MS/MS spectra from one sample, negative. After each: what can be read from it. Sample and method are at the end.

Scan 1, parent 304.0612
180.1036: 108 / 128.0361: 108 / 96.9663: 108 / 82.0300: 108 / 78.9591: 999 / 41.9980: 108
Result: Fragments with one fitting formula: 82.0300 C4H4NO-. Formula candidates: C11H15NO7P- (88% of fragment height). tR 491 s.

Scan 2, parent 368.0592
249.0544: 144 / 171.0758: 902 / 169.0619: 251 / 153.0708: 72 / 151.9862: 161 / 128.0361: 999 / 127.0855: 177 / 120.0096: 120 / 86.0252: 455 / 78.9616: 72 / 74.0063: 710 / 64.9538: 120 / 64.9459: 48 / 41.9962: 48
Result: [M-H]- of C11H19N3O7S2; best candidate, uncertain: NC(CCC(=O)NC(CSSCC(N)C(=O)O)C(=O)O)C(=O)O. Likely class: Carboxylic acids and derivatives. tR 491 s.
Peaks: 249.0544 C8H13N2O5S-; 169.0619 C7H9N2O3-; 153.0708 C4H13N2O2S-; 128.0361 C5H6NO3-; 86.0252 C3H4NO2-; 74.0063 C2H4NS-
Possible structures for C11H19N3O7S2 [M-H]- (probability): NC(CCC(=O)NC(CSSCC(N)C(=O)O)C(=O)O)C(=O)O (0.64); gamma-glutamylcystine, NC(CCC(=O)C(SSCC(N)C(=O)O)C(N)C(=O)O)C(=O)O (0.05); something else (0.31)

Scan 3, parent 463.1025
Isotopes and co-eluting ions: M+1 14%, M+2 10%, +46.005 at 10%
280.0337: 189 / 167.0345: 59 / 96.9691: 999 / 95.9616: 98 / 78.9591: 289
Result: Not annotated. tR 493 s.

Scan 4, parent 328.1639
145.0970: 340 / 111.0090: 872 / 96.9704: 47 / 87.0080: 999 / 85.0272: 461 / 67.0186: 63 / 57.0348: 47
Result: Fragments with one fitting formula: 145.0970 C6H13N2O2-, 111.0090 C5H3O3-, 87.0080 C3H3O3-. The spectrum may be mixed. tR 493 s.

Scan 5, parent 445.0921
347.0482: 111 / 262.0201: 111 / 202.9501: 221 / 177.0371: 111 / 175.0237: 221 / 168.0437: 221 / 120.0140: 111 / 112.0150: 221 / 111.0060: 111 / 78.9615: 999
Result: Likely inorganic or metal-containing ion. A better scan would help confirm this. tR 495 s.

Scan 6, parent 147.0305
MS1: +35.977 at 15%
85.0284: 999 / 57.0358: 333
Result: Ion formula C5H7O5-; adduct and structure open. A better scan would help confirm this. tR 495 s.
Peaks: 85.0284 C4H5O2-; 57.0358 C3H5O-

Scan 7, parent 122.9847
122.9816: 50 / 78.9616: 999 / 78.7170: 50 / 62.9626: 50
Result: Best ion formula, uncertain: C2H4O4P-. A better scan would help confirm this. Some main peaks are unassigned, so the spectrum may be mixed. tR 497 s.

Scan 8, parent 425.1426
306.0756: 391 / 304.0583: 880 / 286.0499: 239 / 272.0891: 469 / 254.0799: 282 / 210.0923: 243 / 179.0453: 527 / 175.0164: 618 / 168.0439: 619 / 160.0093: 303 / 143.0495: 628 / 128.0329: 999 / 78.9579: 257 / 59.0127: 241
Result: Fragments with one fitting formula: 59.0127 C2H3O2-. The spectrum may be mixed. tR 499 s.

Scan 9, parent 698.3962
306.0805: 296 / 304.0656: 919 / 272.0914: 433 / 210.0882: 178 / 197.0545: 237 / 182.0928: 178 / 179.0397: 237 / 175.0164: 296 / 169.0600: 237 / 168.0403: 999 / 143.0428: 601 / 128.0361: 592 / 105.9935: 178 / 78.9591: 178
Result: Fragments with one fitting formula: 168.0403 C6H6N3O3-. The spectrum may be mixed. tR 499 s.

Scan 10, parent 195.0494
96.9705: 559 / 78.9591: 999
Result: Best ion formula, uncertain: C6H11O7-. A better scan would help confirm this. Some main peaks are unassigned, so the spectrum may be mixed. The spectrum may be mixed. tR 501 s.

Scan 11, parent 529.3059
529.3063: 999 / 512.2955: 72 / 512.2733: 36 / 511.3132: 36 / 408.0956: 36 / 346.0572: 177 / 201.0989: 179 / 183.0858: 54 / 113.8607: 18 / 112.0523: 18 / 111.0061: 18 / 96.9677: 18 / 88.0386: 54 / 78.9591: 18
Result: Unassigned. tR 504 s.

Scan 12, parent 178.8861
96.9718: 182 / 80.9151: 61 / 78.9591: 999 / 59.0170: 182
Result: Likely inorganic or metal-containing ion. tR 510 s.

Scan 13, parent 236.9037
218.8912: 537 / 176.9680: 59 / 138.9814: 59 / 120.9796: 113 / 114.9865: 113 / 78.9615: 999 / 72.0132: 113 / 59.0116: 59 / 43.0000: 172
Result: Likely inorganic or metal-containing ion. tR 510 s.

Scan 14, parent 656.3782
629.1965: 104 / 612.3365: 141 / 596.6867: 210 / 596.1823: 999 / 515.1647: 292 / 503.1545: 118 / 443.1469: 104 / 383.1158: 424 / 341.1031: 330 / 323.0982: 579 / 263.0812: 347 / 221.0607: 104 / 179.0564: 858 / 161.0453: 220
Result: Unknown. The spectrum may be mixed. tR 511 s.

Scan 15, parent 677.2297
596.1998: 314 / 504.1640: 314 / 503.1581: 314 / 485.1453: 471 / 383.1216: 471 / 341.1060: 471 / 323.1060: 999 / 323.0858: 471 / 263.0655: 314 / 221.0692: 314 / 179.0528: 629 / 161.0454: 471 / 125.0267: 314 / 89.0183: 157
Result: No annotation. tR 512 s.

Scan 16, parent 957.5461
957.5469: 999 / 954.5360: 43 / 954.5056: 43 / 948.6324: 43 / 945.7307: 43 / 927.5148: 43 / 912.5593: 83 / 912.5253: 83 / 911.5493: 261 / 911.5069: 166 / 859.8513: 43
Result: Mass differences fit CH3NO to 912.5253, C2H6O to 911.5069. tR 520 s.

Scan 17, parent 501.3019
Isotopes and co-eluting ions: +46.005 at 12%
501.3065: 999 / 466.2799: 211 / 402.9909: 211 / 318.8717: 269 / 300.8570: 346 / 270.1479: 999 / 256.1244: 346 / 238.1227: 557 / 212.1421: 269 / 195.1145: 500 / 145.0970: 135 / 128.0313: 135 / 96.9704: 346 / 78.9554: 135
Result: Fragments with one fitting formula: 145.0970 C6H13N2O2-. tR 520 s.

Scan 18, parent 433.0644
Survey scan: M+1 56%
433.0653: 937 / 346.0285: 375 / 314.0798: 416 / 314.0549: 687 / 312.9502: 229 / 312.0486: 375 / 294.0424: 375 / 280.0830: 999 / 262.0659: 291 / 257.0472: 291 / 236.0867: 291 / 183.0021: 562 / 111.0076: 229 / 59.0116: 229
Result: Unassigned. tR 524 s.

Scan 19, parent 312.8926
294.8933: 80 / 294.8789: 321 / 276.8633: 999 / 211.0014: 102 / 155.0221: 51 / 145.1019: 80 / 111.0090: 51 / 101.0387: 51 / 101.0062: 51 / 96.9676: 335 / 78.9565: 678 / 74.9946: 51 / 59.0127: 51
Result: Likely inorganic or metal-containing ion. tR 526 s.

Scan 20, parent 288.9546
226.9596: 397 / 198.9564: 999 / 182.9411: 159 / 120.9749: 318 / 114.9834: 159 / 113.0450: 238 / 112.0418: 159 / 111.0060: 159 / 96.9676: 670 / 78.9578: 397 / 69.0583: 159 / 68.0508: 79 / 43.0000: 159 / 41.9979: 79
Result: Likely inorganic or metal-containing ion. The spectrum may be mixed. tR 528 s.

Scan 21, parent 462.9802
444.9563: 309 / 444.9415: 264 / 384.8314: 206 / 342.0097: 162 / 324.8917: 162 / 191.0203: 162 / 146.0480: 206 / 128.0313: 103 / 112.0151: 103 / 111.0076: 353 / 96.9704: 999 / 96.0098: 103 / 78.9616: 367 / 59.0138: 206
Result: Fragments with one fitting formula: 96.0098 C4H2NO2-, 59.0138 C2H3O2-. The spectrum may be mixed. tR 532 s.

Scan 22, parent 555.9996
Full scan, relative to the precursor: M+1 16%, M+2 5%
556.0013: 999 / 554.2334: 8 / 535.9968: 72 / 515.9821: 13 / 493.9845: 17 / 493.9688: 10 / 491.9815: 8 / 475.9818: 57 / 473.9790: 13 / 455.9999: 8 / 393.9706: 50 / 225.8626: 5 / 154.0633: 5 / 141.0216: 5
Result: Likely inorganic or metal-containing ion. tR 577 s.

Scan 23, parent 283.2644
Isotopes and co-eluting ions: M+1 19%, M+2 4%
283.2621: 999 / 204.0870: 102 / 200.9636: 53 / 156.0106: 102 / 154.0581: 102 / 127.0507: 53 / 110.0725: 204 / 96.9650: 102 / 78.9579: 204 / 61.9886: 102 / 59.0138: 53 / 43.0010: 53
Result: Best ion formula, uncertain: C18H35O2-. tR 578 s.

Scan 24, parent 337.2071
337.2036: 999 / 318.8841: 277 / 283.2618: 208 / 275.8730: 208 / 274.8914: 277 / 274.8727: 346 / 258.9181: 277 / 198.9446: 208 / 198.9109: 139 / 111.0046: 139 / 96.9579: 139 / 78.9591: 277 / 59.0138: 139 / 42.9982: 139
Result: Fragments with one fitting formula: 59.0138 C2H3O2-. The spectrum may be mixed. tR 579 s.

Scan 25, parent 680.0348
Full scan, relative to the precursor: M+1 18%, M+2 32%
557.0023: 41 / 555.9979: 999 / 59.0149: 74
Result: Fragments with one fitting formula: 59.0149 C2H3O2-. Formula candidates: C19H23NO24P- (93% of fragment height). tR 582 s.

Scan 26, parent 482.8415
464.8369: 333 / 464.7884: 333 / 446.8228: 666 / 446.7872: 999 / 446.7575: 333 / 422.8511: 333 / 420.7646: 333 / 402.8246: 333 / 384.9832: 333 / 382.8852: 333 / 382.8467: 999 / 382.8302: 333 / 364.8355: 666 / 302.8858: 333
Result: Likely inorganic or metal-containing ion. tR 582 s.

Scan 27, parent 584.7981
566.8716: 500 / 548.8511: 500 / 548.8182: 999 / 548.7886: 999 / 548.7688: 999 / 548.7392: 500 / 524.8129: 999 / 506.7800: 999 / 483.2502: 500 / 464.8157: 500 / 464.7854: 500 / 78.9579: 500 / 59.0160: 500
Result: Likely inorganic or metal-containing ion. tR 582 s.

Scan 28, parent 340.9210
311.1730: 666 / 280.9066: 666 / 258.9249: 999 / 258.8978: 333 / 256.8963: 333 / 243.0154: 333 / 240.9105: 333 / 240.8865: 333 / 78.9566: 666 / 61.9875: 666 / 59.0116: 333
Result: Likely inorganic or metal-containing ion. tR 583 s.

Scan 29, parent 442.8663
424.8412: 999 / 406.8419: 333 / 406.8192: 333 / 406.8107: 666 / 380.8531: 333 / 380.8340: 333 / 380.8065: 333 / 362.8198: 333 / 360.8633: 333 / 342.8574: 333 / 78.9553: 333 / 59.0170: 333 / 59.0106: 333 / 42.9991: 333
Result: Likely inorganic or metal-containing ion. tR 583 s.

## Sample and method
Organism or sample type: Homo sapiens
Instrument: ABI Sciex 6600 TripleTOF
Preparation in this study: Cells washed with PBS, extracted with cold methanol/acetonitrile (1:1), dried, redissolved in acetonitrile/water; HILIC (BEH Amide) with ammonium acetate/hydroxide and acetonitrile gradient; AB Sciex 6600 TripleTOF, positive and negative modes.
Material: Cultured cells
Strain: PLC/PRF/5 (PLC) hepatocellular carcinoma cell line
Genotype: wild type
Sample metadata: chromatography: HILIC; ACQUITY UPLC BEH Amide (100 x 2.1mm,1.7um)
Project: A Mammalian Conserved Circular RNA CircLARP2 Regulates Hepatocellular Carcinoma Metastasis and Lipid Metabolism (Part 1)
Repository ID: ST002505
